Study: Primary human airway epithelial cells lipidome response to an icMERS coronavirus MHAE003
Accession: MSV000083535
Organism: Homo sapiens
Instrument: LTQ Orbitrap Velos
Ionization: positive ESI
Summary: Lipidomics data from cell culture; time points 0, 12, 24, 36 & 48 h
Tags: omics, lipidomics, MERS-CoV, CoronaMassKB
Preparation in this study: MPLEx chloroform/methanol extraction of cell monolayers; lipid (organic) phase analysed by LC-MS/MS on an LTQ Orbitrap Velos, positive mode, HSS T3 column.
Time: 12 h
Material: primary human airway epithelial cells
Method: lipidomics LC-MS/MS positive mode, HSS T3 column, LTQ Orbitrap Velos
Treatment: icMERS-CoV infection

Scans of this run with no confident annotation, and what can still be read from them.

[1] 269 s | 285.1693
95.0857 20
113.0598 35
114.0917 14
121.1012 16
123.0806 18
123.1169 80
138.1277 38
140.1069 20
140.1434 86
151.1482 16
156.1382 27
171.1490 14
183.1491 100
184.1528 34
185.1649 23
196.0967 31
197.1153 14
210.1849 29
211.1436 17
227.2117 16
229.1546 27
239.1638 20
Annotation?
Losses from the precursor: CH2O2 to 239.1638, C6H10O5 to 123.1169. Small ions: 151.1482 C11H19+, 140.1434 C9H18N+, 138.1277 C9H16N+, 123.1169 C9H15+, 121.1012 C9H13+, 114.0917 C6H12NO+, 95.0857 C7H11+.

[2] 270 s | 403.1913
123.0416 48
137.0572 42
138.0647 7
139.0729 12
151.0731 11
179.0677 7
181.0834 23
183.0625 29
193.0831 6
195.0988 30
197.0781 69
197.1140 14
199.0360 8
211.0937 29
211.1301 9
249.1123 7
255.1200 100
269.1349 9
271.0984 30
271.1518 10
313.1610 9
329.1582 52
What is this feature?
C17H32NaO9+; most likely C17H32O9 as [M+Na]+. No structure assigned.
Peaks:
- 313.1610 C14H26NaO6+ (loss of C3H6O3)
- 271.1518 C12H24NaO5+
- 269.1349 C12H22NaO5+
- 255.1200 C11H20NaO5+
- 249.1123 C14H17O4+
- 211.1301 C10H20NaO3+
- 211.0937 C9H16NaO4+
- 197.1140 C9H18NaO3+
- 197.0781 C8H14NaO4+
- 195.0988 C9H16NaO3+
- 193.0831 C9H14NaO3+
- 183.0625 C7H12NaO4+
- 181.0834 C8H14NaO3+
- 179.0677 C8H12NaO3+
- 151.0731 C7H12NaO2+
- 139.0729 C6H12NaO2+
- 137.0572 C6H10NaO2+
- 123.0416 C5H8NaO2+

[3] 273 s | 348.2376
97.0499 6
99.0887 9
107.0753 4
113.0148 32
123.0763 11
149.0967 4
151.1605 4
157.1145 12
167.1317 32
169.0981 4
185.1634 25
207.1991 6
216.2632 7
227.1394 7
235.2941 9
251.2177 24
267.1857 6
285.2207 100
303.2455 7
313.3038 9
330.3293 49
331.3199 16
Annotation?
Best ion formula, uncertain: C17H34NO6+. This scan alone may not settle the call. Much of the strong signal is not assigned to this ion.

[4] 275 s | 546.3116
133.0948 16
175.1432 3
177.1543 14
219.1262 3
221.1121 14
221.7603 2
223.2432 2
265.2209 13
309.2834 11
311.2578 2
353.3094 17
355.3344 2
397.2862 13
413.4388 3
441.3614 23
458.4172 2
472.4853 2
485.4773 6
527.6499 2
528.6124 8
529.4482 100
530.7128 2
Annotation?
Best ion formula, uncertain: C23H48NO13+. This scan alone may not settle the call. Much of the strong signal is not assigned to this ion.

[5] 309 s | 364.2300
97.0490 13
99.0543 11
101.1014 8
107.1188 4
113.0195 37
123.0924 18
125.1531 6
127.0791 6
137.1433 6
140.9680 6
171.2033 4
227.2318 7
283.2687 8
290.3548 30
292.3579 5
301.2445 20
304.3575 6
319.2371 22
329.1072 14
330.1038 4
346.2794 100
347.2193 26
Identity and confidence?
Composition C17H34NO7+; not identified further. This scan alone may not settle the call. Much of the strong signal is not assigned to this ion.

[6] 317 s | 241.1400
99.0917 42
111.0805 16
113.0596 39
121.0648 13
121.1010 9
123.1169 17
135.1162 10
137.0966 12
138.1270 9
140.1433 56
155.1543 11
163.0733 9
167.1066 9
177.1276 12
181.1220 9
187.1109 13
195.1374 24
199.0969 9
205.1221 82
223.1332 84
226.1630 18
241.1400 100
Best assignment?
Small ions: 138.1270 C9H16N+.

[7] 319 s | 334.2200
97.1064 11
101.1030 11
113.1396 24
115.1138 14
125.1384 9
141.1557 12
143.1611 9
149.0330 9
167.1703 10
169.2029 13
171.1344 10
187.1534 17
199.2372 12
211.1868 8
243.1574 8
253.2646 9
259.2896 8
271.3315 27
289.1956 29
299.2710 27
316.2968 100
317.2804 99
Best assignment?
Best ion formula, uncertain: C16H32NO6+. This scan alone may not settle the call. Much of the strong signal is not assigned to this ion.

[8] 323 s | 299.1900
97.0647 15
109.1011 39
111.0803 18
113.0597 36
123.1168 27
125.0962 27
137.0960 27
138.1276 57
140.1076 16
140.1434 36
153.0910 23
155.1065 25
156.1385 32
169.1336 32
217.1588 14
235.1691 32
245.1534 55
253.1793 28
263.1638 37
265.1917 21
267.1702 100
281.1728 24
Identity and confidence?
Small ions: 140.1434 C9H18N+, 140.1076 C8H14NO+, 138.1276 C9H16N+, 123.1168 C9H15+, 109.1011 C8H13+.

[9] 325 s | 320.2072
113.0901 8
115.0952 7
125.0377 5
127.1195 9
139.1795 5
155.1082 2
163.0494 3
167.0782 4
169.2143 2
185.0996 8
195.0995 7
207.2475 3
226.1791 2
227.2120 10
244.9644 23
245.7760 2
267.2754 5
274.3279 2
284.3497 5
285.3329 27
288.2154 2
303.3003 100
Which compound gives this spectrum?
Composition C15H30NO6+; not identified further. This scan alone may not settle the call. Much of the strong signal is not assigned to this ion.

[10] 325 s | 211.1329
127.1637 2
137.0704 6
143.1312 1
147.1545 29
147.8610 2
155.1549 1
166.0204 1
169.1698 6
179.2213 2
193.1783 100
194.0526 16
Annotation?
Composition C12H19O3+; not identified further. This scan alone may not settle the call. Much of the strong signal is not assigned to this ion.

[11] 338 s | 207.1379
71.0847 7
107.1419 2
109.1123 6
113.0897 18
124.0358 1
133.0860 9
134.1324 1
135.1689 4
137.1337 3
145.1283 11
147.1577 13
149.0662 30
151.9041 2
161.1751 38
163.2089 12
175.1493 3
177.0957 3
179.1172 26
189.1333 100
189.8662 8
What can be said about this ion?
Composition C13H19O2+; not identified further. This scan alone may not settle the call. Much of the strong signal is not assigned to this ion.

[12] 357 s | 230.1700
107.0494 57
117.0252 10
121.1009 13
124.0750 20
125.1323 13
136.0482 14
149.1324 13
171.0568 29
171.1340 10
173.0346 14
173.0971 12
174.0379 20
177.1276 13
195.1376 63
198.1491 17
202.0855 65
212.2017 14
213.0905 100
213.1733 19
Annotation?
Small ions: 125.1323 C9H17+.

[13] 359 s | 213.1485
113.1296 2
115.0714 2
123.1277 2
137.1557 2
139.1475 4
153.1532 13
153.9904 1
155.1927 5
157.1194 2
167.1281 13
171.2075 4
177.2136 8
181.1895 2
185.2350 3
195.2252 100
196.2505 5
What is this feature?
Best ion formula, uncertain: C12H21O3+. This scan alone may not settle the call. Much of the strong signal is not assigned to this ion.

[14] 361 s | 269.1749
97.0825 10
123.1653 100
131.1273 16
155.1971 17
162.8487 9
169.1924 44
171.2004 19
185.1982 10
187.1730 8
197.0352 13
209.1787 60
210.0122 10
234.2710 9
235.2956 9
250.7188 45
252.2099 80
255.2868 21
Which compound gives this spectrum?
Composition C15H25O4+; not identified further. This scan alone may not settle the call. Much of the strong signal is not assigned to this ion.

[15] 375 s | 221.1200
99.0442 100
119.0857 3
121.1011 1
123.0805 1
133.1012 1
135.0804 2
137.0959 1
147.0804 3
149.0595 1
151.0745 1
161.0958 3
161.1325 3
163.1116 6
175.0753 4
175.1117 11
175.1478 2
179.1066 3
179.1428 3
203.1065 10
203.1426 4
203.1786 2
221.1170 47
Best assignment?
Candidate ion formulas, none certain: C10H21O3S+, score 0.56. Top candidate: [M+H]+ of C10H20O3S.

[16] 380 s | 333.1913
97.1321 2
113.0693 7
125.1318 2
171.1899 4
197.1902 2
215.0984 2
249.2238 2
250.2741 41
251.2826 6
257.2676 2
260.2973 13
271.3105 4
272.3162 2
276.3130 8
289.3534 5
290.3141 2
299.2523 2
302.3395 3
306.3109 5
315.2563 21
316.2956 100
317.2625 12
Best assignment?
Best ion formula, uncertain: C17H25N4O3+. This scan alone may not settle the call. Much of the strong signal is not assigned to this ion.

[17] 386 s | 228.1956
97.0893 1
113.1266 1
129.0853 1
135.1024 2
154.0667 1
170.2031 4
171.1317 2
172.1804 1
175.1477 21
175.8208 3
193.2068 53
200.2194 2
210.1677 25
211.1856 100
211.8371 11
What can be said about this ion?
Best ion formula, uncertain: C13H26NO2+. Much of the strong signal is not assigned to this ion.

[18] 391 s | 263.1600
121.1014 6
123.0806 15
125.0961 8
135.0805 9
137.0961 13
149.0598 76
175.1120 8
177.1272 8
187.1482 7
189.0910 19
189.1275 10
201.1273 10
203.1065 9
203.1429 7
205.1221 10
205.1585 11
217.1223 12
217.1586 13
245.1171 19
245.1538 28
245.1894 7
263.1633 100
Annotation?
Small ions: 121.1014 C9H13+.

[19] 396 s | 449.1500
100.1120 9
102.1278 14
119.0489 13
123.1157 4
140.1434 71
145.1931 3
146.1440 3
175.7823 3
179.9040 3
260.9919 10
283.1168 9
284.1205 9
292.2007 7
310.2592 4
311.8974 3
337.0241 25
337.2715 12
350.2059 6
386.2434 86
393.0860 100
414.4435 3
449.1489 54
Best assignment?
Small ions: 140.1434 C9H18N+, 102.1278 C6H16N+, 100.1120 C6H14N+.

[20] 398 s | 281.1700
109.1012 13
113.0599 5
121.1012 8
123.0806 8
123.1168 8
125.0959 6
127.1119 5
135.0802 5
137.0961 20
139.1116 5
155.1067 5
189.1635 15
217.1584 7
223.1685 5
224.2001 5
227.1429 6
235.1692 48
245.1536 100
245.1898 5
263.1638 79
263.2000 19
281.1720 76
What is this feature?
Small ions: 123.1168 C9H15+, 121.1012 C9H13+, 109.1012 C8H13+.

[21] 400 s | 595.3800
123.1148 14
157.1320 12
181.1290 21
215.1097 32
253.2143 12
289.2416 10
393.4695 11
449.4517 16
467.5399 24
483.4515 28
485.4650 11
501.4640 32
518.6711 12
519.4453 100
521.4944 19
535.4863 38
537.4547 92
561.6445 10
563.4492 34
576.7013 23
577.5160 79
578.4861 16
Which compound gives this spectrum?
Not annotated.

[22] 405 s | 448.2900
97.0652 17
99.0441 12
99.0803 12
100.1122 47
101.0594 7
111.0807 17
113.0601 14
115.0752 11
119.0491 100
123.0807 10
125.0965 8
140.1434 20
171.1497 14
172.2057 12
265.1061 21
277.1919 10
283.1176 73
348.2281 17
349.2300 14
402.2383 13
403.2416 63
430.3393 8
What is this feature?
Small ions: 172.2057 C11H26N+, 171.1497 C9H19N2O+, 140.1434 C9H18N+, 125.0965 C8H13O+, 113.0601 C6H9O2+, 100.1122 C6H14N+, 97.0652 C6H9O+.
